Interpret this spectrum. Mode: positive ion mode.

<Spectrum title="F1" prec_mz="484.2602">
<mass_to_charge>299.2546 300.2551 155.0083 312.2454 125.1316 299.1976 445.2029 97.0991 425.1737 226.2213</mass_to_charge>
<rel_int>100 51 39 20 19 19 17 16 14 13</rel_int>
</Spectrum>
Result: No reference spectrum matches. No confident formula. Small ions: 125.1316 C9H17+. Retention time: 327 s.

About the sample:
Sample origin: Homo sapiens
Acquired on: maXis
Preparation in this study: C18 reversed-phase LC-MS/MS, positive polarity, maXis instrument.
Clinical group: inflammatory bowel disease
Method: C18 LC-MS/MS, positive mode, maXis
Material: stool
Data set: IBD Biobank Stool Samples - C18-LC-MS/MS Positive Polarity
Tags: Human, IBD, Stool
